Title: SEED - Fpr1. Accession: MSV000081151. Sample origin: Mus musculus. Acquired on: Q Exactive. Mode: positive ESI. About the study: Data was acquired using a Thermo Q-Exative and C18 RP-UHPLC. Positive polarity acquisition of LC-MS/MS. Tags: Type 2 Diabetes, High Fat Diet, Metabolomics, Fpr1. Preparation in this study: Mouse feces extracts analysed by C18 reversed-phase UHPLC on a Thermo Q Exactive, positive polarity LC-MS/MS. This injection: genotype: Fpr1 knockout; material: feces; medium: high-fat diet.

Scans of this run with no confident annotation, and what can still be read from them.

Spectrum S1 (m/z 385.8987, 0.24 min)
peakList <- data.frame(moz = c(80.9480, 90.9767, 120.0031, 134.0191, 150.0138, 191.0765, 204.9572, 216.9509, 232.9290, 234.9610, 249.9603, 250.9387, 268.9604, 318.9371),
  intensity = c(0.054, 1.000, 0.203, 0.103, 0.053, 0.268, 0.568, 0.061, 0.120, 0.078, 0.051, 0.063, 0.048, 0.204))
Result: Reads as inorganic or metal-containing ion.

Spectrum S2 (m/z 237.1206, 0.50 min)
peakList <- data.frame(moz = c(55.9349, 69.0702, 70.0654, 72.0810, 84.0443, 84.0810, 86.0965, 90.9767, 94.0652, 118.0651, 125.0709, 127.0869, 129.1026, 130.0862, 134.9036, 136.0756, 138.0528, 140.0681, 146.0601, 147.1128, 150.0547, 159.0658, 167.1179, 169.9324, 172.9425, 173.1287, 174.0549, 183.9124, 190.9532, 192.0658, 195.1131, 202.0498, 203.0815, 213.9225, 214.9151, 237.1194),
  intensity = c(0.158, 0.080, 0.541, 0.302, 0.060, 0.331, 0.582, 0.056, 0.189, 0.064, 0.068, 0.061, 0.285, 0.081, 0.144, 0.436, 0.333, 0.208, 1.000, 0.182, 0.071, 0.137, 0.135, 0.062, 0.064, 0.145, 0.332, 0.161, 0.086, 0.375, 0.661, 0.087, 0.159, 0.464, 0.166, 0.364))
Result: C10H18N2NaO3+; most likely C10H18N2O3 as [M+Na]+. No structure assigned. Likely class: Carboxylic acids and derivatives. This ion alone may not settle the call.
Peaks: 69.0702 C5H9+ loss of C5H9N2NaO3; 70.0654 C4H8N+ loss of C6H10NNaO3; 72.0810 C4H10N+ loss of C6H8NNaO3; 84.0443 C4H6NO+ loss of C6H12NNaO2; 84.0810 C5H10N+ loss of C5H8NNaO3; 86.0965 C5H12N+ loss of C5H6NNaO3; 94.0652 C6H8N+ loss of C4H10NNaO3; 118.0651 C8H8N+ loss of C2H10NNaO3; 125.0709 C6H9N2O+ loss of C4H9NaO2; 127.0869 C6H11N2O+ loss of C4H7NaO2; 129.1026 C6H13N2O+ loss of C4H5NaO2; 130.0862 C6H12NO2+ loss of C4H6NNaO; 136.0756 C8H10NO+ loss of C2H8NNaO2; 138.0528 C5H9NNaO2+ loss of C5H9NO; 140.0681 C5H11NNaO2+ loss of C5H7NO; 146.0601 C9H8NO+ loss of CH10NNaO2; 147.1128 C6H15N2O2+ loss of C4H3NaO; 150.0547 C8H8NO2+ loss of C2H10NNaO; 167.1179 C9H15N2O+ loss of CH3NaO2; 173.1287 C8H17N2O2+ loss of C2HNaO; 195.1131 C10H15N2O2+ loss of H3NaO; 237.1194 C10H18N2NaO3+ precursor

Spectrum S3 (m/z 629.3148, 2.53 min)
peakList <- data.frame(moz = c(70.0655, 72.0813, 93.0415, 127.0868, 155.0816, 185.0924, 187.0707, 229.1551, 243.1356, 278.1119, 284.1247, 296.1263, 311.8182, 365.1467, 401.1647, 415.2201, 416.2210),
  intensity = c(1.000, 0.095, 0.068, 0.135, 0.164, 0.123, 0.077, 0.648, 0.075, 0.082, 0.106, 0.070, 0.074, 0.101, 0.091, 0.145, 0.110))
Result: Fragments with one fitting formula: 155.0816 C7H11N2O2+, 127.0868 C6H11N2O+, 72.0813 C4H10N+, 70.0655 C4H8N+. Often a marker: 70.0655 (proline immonium); isomers are possible. No confident formula. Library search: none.

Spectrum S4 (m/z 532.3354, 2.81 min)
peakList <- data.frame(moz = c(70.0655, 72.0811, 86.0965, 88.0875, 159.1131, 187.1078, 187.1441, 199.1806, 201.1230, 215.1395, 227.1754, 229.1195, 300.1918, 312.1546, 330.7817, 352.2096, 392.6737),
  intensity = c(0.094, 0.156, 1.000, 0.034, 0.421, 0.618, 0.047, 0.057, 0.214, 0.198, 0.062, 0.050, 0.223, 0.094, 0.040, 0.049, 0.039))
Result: Fragments with one fitting formula: 159.1131 C7H15N2O2+, 86.0965 C5H12N+, 72.0811 C4H10N+, 70.0655 C4H8N+. Often a marker: 86.0965 (leucine or isoleucine immonium); isomers are possible. No confident formula. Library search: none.

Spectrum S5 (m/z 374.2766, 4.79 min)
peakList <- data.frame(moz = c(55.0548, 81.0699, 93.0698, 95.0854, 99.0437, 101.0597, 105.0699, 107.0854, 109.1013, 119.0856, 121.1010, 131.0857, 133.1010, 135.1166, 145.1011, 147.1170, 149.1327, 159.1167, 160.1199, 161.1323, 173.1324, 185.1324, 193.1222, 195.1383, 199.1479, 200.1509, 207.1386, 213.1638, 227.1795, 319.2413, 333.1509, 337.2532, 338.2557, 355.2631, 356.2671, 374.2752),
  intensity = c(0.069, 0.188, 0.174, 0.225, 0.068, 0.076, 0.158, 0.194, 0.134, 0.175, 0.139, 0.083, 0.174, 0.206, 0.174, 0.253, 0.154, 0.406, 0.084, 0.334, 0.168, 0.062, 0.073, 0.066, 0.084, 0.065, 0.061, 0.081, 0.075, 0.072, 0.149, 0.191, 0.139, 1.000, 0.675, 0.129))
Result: Best ion formula, uncertain: C24H37O3+. What was isolated is the M+1 isotope of that ion.

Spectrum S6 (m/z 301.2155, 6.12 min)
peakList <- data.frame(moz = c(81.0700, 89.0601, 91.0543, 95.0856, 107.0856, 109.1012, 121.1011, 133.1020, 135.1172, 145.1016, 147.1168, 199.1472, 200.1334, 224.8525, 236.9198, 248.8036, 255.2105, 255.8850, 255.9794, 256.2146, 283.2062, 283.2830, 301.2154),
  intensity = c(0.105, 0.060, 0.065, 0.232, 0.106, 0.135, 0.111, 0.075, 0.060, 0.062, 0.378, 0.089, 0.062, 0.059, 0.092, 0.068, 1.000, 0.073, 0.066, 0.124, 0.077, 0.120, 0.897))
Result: C20H29O2+; most likely C20H28O2 as [M+H]+. No structure assigned.
Peaks: 81.0700 C6H9+; 91.0543 C7H7+; 95.0856 C7H11+; 107.0856 C8H11+ loss of C12H18O2; 109.1012 C8H13+ loss of C12H16O2; 121.1011 C9H13+ loss of C11H16O2; 133.1020 C10H13+ loss of C10H16O2; 135.1172 C10H15+ loss of C10H14O2; 145.1016 C11H13+ loss of C9H16O2; 147.1168 C11H15+ loss of C9H14O2; 199.1472 C15H19+ loss of C5H10O2; 255.2105 C19H27+ loss of CH2O2; 283.2062 C20H27O+ loss of H2O; 301.2154 C20H29O2+ precursor
Possible structures for C20H28O2 [M+H]+ (probability): C=C1CC23CC1CCC2C12CCCC(C)(COC1=O)C2C3C (0.07); Tetrachyrin, C=C1CC23CCC4C5(C)CCCC4(OC5=O)C2(C)CCC1C3 (0.05); Grandiflorenic acid, C=C1CC23CCC4C(C)(C(=O)O)CCCC4(C)C2=CCC1C3 (0.04); C=C1CC2C1CC=C1C2CCC2C(C)(C(=O)O)CCCC12C (0.04); Doianoterpene A, CC1=CC23CCC4C5(C)CCCC4(C(=O)OC5)C2CCC1C3 (0.03); something else (0.77)

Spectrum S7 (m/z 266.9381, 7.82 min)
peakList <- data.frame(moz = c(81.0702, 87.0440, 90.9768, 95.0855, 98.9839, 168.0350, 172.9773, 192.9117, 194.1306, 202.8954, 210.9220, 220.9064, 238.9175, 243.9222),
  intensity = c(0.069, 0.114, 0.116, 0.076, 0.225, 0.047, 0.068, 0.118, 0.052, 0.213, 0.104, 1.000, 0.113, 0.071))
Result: Reads as inorganic or metal-containing ion.

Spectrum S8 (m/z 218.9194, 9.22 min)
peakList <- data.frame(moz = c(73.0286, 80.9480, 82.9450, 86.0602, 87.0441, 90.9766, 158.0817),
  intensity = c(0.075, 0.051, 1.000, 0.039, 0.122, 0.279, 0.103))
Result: Best ion formula, uncertain: C3HCl2F3NaO2+.
Peaks: 82.9450 CHCl2+ loss of C2F3NaO2
Possible structures for C3HCl2F3O2 [M+Na]+ (probability): dichloromethyl 2,2,2-trifluoroacetate, O=C(OC(Cl)Cl)C(F)(F)F (0.36); something else (0.64)
